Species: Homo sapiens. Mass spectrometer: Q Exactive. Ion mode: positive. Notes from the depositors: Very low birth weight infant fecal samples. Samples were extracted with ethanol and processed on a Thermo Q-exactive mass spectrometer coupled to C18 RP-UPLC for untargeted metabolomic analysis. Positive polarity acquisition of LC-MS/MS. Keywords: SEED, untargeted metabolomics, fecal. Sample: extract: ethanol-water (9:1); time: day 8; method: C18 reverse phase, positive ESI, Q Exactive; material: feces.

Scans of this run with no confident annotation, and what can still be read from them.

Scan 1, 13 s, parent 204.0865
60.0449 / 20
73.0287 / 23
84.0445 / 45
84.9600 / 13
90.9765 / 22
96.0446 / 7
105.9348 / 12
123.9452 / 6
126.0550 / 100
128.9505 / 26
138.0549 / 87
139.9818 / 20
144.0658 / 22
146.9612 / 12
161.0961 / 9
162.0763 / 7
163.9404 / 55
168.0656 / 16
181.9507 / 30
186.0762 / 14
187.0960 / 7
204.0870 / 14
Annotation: Tentatively N-acetylglucosamine, CC(=O)NC1C(O)OC(CO)C(O)C1O or a related isomer (C8H15NO6, [M+H-H2O]+). (p = 0.53).
Structure candidates, most likely first: N-acetylglucosamine, CC(=O)NC1C(O)OC(CO)C(O)C1O as [M+H-H2O]+ 0.10; N-Acetyl-glucopyranosylamine, CC(=O)NC1OC(CO)C(O)C(O)C1O as [M+H-H2O]+ 0.08; CC1=NC2C(O1)OC(CO)C(O)C2O as [M+H]+ 0.06; N-Acetyl-D-Mannosamine, CC(=O)NC(C=O)C(O)C(O)C(O)CO as [M+H-H2O]+ 0.04; other 0.72
Peak formulas, by exact mass: 60.0449: C2H6NO+; 73.0287: C3H5O2+; 84.0445: C4H6NO+; 96.0446: C5H6NO+; 126.0550: C6H8NO2+ (loss of C2H6O3); 138.0549: C7H8NO2+ (loss of CH6O3); 144.0658: C6H10NO3+ (loss of C2H4O2); 162.0763: C6H12NO4+ (loss of C2H2O); 168.0656: C8H10NO3+ (loss of 2 H2O); 186.0762: C8H12NO4+ (loss of H2O); 204.0870: precursor

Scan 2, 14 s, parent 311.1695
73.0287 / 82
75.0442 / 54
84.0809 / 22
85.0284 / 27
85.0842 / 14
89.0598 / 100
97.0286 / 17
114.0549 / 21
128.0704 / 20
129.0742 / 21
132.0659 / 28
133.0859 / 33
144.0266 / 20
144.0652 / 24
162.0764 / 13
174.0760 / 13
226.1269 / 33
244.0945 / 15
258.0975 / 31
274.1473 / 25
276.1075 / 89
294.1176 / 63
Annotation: Small ions: 144.0652 C6H10NO3+, 132.0659 C5H10NO3+, 114.0549 C5H8NO2+, 89.0598 C4H9O2+, 85.0284 C4H5O2+, 84.0809 C5H10N+, 75.0442 C3H7O2+, 73.0287 C3H5O2+. Often a marker: 89.0598 (polyethylene glycol unit), 84.0809 (lysine or pipecolate immonium); isomers are possible.

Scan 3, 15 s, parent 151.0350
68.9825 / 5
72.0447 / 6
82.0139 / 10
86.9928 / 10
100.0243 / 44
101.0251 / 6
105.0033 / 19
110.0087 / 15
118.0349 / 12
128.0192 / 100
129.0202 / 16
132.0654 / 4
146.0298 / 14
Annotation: Likely magnesium adduct ion: MgC5H7N2O2+. (p = 0.79)

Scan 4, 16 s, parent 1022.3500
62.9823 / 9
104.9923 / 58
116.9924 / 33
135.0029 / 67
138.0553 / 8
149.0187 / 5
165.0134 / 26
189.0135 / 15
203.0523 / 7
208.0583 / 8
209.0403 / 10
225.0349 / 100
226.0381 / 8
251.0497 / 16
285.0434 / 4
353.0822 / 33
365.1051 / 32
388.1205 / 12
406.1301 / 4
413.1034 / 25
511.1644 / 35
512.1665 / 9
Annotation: Tentative composition C38H65NNaO29+. (p = 0.58).
Structure candidates for C38H65NO29 [M+Na]+, most likely first: Glycan LNDFH II, CC(=O)NC1C(OC2C(O)C(CO)OC(OC(C(O)CO)C(OC3OC(C)C(O)C(O)C3O)C(O)C=O)C2O)OC(CO)C(OC2OC(C)C(O)C(O)C2O)C1OC1OC(CO)C(O)C(O)C1O 0.09; CC(=O)NC1C(OC2C(O)C(CO)OC(OC3C(CO)OC(O)C(O)C3O)C2O)OC(CO)C(OC2OC(C)C(O)C(O)C2O)C1OC1OC(CO)C(O)C(O)C1OC1OC(C)C(O)C(O)C1O 0.04; other 0.87
Peak formulas, by exact mass: 138.0553: C7H8NO2+; 203.0523: C6H12NaO6+; 208.0583: C8H11NNaO4+; 365.1051: C12H22NaO11+

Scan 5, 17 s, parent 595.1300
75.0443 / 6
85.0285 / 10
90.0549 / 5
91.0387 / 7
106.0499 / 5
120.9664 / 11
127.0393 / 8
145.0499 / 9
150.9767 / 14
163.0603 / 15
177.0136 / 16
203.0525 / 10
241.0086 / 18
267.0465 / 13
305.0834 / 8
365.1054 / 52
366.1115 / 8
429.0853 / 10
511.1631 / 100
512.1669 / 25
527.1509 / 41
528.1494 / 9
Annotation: Small ions: 91.0387 C3H7O3+, 90.0549 C3H8NO2+, 85.0285 C4H5O2+, 75.0443 C3H7O2+.

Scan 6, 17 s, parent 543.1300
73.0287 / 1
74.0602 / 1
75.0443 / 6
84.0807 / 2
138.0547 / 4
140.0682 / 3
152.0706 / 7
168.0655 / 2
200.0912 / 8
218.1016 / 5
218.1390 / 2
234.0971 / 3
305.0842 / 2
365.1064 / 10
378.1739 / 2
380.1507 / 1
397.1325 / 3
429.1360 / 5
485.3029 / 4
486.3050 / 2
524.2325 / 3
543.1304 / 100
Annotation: Small ions: 84.0807 C5H10N+, 75.0443 C3H7O2+, 74.0602 C3H8NO+, 73.0287 C3H5O2+. Often a marker: 84.0807 (lysine or pipecolate immonium); isomers are possible.

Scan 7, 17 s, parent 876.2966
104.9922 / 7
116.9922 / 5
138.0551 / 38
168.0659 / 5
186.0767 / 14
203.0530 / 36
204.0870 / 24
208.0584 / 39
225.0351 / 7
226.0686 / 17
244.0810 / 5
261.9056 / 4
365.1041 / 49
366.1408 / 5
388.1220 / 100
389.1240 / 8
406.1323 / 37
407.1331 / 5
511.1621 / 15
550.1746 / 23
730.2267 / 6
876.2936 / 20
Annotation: Likely formula C32H55NO25 ([M+Na]+, ion C32H55NNaO25+). Likely class: Organooxygen compounds. (p = 0.95).
Structure candidates for C32H55NO25 [M+Na]+, most likely first: Lacto-N-fucopentaose V, CC(=O)NC1C(OC2C(O)C(CO)OC(OC(C(O)CO)C(OC3OC(C)C(O)C(O)C3O)C(O)C=O)C2O)OC(CO)C(O)C1OC1OC(CO)C(O)C(O)C1O 0.07; CC(=O)NC1C(OC2C(O)C(CO)OC(OC3C(CO)OC(OC4OC(C)C(O)C(O)C4O)C(O)C3O)C2O)OC(CO)C(O)C1OC1OC(CO)C(O)C(O)C1O 0.04; CC(=O)NC1C(OC2C(O)C(CO)OC(OC3C(CO)OC(O)C(O)C3OC3OC(C)C(O)C(O)C3O)C2O)OC(CO)C(O)C1OC1OC(CO)C(O)C(O)C1O 0.04; Lacto-N-fucopentaose-2, CC(=O)NC1C(OC2C(O)C(CO)OC(OC(C(O)CO)C(O)C(O)C=O)C2O)OC(CO)C(OC2OC(C)C(O)C(O)C2O)C1OC1OC(CO)C(O)C(O)C1O 0.04; other 0.81
Peak formulas, by exact mass: 138.0551: C7H8NO2+; 168.0659: C8H10NO3+; 186.0767: C8H12NO4+; 203.0530: C6H12NaO6+; 204.0870: C8H14NO5+; 208.0584: C8H11NNaO4+; 226.0686: C8H13NNaO5+; 366.1408: C14H24NO10+; 511.1621: C18H32NaO15+; 876.2936: precursor

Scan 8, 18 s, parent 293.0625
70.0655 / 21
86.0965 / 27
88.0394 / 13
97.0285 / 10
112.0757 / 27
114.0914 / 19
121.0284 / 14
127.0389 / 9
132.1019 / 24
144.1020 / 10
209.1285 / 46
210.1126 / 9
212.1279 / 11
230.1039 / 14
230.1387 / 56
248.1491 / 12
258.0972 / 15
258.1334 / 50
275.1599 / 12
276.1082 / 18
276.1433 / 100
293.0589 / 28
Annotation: Small ions: 88.0394 C3H6NO2+, 86.0965 C5H12N+, 70.0655 C4H8N+. Often a marker: 86.0965 (leucine or isoleucine immonium), 70.0655 (proline immonium); isomers are possible.

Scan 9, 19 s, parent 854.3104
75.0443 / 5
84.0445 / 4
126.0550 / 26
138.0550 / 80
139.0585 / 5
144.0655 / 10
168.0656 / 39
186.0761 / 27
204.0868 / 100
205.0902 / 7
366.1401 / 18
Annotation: Likely formula C32H55NO25 ([M+H]+, ion C32H56NO25+). Likely class: Organooxygen compounds. (p = 0.99).
Structure candidates for C32H55NO25 [M+H]+, most likely first: CC(=O)NC1C(OC2C(O)C(CO)OC(OC3C(CO)OC(O)C(O)C3O)C2O)OC(CO)C(OC2OC(C)C(O)C(O)C2O)C1OC1OC(CO)C(O)C(O)C1O 0.05; Glycan LNFP III, CC(=O)NC1C(OC2C(O)C(CO)OC(OC3C(CO)OC(O)C(O)C3O)C2O)OC(CO)C(OC2OC(CO)C(O)C(O)C2O)C1OC1OC(C)C(O)C(O)C1O 0.05; CC(=O)NC1C(OC2C(CO)OC(OC3C(CO)OC(O)C(O)C3O)C(O)C2O)OC(CO)C(OC2OC(CO)C(O)C(O)C2O)C1OC1OC(C)C(O)C(O)C1O 0.04; Lacto-N-fucopentaose-2, CC(=O)NC1C(OC2C(O)C(CO)OC(OC(C(O)CO)C(O)C(O)C=O)C2O)OC(CO)C(OC2OC(C)C(O)C(O)C2O)C1OC1OC(CO)C(O)C(O)C1O 0.04; other 0.82
Peak formulas, by exact mass: 75.0443: C3H7O2+; 126.0550: C6H8NO2+; 138.0550: C7H8NO2+; 144.0655: C6H10NO3+; 168.0656: C8H10NO3+; 186.0761: C8H12NO4+; 204.0868: C8H14NO5+; 366.1401: C14H24NO10+

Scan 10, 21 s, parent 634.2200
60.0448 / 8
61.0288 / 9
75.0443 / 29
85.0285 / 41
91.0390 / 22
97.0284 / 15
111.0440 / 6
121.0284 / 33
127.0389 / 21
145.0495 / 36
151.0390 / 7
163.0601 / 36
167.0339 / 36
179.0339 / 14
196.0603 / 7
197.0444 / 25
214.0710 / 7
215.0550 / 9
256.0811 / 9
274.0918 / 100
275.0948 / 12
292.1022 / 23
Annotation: Likely formula C23H39NO19 ([M+H]+, ion C23H40NO19+). (p = 1.00).
Structure candidates for C23H39NO19 [M+H]+, most likely first: Glycan 3'-Sialyllactose, CC(=O)NC1C(O)CC(OC2C(O)C(CO)OC(OC3C(CO)OC(O)C(O)C3O)C2O)(C(=O)O)OC1C(O)C(O)CO 0.30; Glycan 6'-Sialyllactose, CC(=O)NC1C(O)CC(OCC2OC(OC3C(CO)OC(O)C(O)C3O)C(O)C(O)C2O)(C(=O)O)OC1C(O)C(O)CO 0.15; 3'-Sialyllactose, CC(=O)NC1C(O)CC(OC2C(O)C(CO)OC(OC(C(O)CO)C(O)C(O)C=O)C2O)(C(=O)O)OC1C(O)C(O)CO 0.09; CC(=O)NC1C(O)CC(OCC2OC(OC(C(O)CO)C(O)C(O)C=O)C(O)C(O)C2O)(C(=O)O)OC1C(O)C(O)CO 0.06; CC(=O)NC1C(O)CC(OC2C(O)C(CO)OC(OC3C(O)C(O)OC(CO)C3O)C2O)(C(=O)O)OC1C(O)C(O)CO 0.04; other 0.36
Peak formulas, by exact mass: 60.0448: C2H6NO+; 61.0288: C2H5O2+; 75.0443: C3H7O2+; 85.0285: C4H5O2+; 91.0390: C3H7O3+; 97.0284: C5H5O2+; 111.0440: C6H7O2+; 121.0284: C7H5O2+; 127.0389: C6H7O3+; 145.0495: C6H9O4+; 151.0390: C8H7O3+; 163.0601: C6H11O5+; 167.0339: C8H7O4+; 179.0339: C9H7O4+; 196.0603: C9H10NO4+; 197.0444: C9H9O5+; 214.0710: C9H12NO5+; 215.0550: C9H11O6+; 256.0811: C11H14NO6+; 274.0918: C11H16NO7+; 292.1022: C11H18NO8+

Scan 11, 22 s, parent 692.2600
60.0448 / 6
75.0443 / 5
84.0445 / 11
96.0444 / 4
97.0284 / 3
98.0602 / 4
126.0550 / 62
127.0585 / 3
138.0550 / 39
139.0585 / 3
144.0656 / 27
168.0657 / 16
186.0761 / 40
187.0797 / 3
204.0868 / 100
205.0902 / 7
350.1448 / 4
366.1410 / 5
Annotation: Tentatively alpha-Galp-(1->4)-[alpha-Fucp-(1->2)]-Galp-(1->4)-GlcpNAc, CC(=O)NC1C(O)OC(CO)C(OC2OC(CO)C(OC3OC(CO)C(O)C(O)C3O)C(O)C2OC2OC(C)C(O)C(O)C2O)C1O or a related isomer (C26H45NO20, [M+H]+). Likely class: Organooxygen compounds. (p = 0.52).
Peak formulas, by exact mass: 60.0448: C2H6NO+; 75.0443: C3H7O2+; 84.0445: C4H6NO+; 96.0444: C5H6NO+; 126.0550: C6H8NO2+; 138.0550: C7H8NO2+; 144.0656: C6H10NO3+; 168.0657: C8H10NO3+; 186.0761: C8H12NO4+; 204.0868: C8H14NO5+; 366.1410: C14H24NO10+

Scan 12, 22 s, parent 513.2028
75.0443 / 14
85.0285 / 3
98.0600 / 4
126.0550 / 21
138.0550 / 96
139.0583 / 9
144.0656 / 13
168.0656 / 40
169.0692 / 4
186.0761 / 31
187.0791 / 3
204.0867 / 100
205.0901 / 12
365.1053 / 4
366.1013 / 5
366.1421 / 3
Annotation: Small ions: 144.0656 C6H10NO3+, 75.0443 C3H7O2+.

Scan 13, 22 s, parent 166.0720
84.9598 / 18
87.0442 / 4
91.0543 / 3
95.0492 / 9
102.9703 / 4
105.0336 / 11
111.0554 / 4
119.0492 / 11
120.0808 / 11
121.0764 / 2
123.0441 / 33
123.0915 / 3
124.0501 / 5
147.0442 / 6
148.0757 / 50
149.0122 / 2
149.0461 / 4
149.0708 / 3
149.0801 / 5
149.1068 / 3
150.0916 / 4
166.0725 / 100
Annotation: Tentative composition C6H8N5O+. The call may need more than this one scan.

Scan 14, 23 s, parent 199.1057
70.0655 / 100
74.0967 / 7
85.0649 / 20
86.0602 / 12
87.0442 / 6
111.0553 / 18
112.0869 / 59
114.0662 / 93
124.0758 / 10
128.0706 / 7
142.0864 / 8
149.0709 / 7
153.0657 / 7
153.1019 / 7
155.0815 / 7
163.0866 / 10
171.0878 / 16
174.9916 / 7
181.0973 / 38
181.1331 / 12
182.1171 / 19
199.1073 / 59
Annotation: Small ions: 87.0442 C4H7O2+, 86.0602 C4H8NO+, 74.0967 C4H12N+, 70.0655 C4H8N+. Often a marker: 70.0655 (proline immonium); isomers are possible.

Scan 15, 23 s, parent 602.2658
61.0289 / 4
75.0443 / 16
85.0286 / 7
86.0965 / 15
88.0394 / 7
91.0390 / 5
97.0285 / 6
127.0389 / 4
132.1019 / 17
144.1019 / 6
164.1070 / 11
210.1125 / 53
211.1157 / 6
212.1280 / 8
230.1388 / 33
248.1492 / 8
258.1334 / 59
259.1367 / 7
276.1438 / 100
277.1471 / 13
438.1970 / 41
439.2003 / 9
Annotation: Likely formula C24H43NO16 ([M+H]+, ion C24H44NO16+). (p = 0.81).
Peak formulas, by exact mass: 61.0289: C2H5O2+; 75.0443: C3H7O2+; 85.0286: C4H5O2+; 86.0965: C5H12N+; 88.0394: C3H6NO2+; 91.0390: C3H7O3+; 97.0285: C5H5O2+; 132.1019: C6H14NO2+; 144.1019: C7H14NO2+; 164.1070: C10H14NO+; 210.1125: C11H16NO3+; 212.1280: C11H18NO3+; 230.1388: C11H20NO4+; 248.1492: C11H22NO5+; 258.1334: C12H20NO5+; 276.1438: C12H22NO6+; 438.1970: C18H32NO11+

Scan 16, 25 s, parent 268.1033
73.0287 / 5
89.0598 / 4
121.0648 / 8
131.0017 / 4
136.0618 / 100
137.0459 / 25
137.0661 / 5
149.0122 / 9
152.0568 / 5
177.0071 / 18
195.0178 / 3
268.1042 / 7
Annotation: Tentatively Adenosine, Nc1ncnc2c1ncn2C1OC(CO)C(O)C1O (C10H13N5O4, [M+H]+). Likely class: Purine nucleosides. (p = 0.65).
Structure candidates for C10H13N5O4 [M+H]+, most likely first: Adenosine, Nc1ncnc2c1ncn2C1OC(CO)C(O)C1O 0.65; other 0.35
Peak formulas, by exact mass: 73.0287: C3H5O2+; 89.0598: C4H9O2+; 136.0618: C5H6N5+; 137.0459: C5H5N4O+; 152.0568: C5H6N5O+; 268.1042: precursor

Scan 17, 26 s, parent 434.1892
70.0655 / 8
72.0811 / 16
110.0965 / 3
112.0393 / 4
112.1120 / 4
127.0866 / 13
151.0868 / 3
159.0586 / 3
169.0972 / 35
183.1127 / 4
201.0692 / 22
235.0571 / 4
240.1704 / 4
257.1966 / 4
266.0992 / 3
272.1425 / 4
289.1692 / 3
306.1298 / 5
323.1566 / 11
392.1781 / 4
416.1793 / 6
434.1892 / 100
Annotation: Likely formula C17H31N5O4S2 ([M+H]+, ion C17H32N5O4S2+). Likely class: Carboxylic acids and derivatives. (p = 0.87).
Peak formulas, by exact mass: 70.0655: C4H8N+; 72.0811: C4H10N+; 110.0965: C7H12N+; 112.0393: C5H6NO2+; 112.1120: C7H14N+; 127.0866: C6H11N2O+; 151.0868: C8H11N2O+; 159.0586: C6H11N2OS+; 169.0972: C8H13N2O2+; 183.1127: C9H15N2O2+; 240.1704: C12H22N3O2+; 257.1966: C12H25N4O2+; 266.0992: C9H20N3O2S2+; 272.1425: C12H22N3O2S+; 289.1692: C12H25N4O2S+; 306.1298: C12H24N3O2S2+; 323.1566: C12H27N4O2S2+; 392.1781: C15H30N5O3S2+ (loss of C2H2O); 416.1793: C17H30N5O3S2+ (loss of H2O); 434.1892: precursor

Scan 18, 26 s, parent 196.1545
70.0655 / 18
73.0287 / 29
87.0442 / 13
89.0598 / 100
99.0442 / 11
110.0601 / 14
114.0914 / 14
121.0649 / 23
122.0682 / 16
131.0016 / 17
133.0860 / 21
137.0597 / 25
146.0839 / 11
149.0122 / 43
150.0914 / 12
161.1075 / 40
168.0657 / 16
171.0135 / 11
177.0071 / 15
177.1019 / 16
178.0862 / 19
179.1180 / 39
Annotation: Composition C8H22NO4+; not identified further. This scan alone may not settle the call.

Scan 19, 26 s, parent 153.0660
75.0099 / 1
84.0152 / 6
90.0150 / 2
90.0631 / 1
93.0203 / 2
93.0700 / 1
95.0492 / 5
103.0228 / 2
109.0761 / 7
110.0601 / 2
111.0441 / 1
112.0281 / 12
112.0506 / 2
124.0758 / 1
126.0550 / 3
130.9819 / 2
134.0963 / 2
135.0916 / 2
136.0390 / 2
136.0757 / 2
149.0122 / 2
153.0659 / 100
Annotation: Likely formula C7H8N2O2 ([M+H]+, ion C7H9N2O2+).

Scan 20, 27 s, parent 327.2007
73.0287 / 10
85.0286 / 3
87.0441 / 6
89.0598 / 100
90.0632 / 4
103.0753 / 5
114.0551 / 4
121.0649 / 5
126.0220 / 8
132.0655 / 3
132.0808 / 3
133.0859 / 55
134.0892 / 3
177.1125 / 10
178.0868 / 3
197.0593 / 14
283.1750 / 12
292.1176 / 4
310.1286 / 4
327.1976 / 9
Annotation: Tentatively heptaethylene glycol, OCCOCCOCCOCCOCCOCCOCCO (C14H30O8, [M+H]+). Likely class: Organooxygen compounds. (p = 0.56).
Structure candidates for C14H30O8 [M+H]+, most likely first: heptaethylene glycol, OCCOCCOCCOCCOCCOCCOCCO 0.56; other 0.44
Peak formulas, by exact mass: 73.0287: C3H5O2+; 87.0441: C4H7O2+; 89.0598: C4H9O2+; 103.0753: C5H11O2+; 121.0649: C8H9O+; 133.0859: C6H13O3+; 177.1125: C8H17O4+; 283.1750: C12H27O7+ (loss of C2H4O); 327.1976: precursor

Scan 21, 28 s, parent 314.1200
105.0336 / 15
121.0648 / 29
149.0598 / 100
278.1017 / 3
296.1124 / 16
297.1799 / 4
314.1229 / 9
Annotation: Likely formula C12H21NO7 ([M+Na]+, ion C12H21NNaO7+). Another ion of the same compound would help confirm this. (p = 0.71).
Peak formulas, by exact mass: 105.0336: C7H5O+; 121.0648: C8H9O+; 149.0598: C9H9O2+; 296.1124: C12H19NNaO6+ (loss of H2O); 314.1229: precursor

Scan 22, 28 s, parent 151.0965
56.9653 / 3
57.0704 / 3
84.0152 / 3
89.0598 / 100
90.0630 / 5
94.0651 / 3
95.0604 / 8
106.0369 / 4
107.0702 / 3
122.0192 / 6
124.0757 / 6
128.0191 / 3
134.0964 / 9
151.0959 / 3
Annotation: Likely formula C6H14O4 ([M+H]+, ion C6H15O4+). This scan alone may not settle the call. (p = 0.84).
Structure candidates for C6H14O4 [M+H]+, most likely first: Triethylene glycol, OCCOCCOCCO 0.42; 1-[2-(2-hydroxyethoxy)ethoxy]ethanol, CC(O)OCCOCCO 0.03; other 0.55
Peak formulas, by exact mass: 89.0598: C4H9O2+ (loss of C2H6O2); 151.0959: precursor
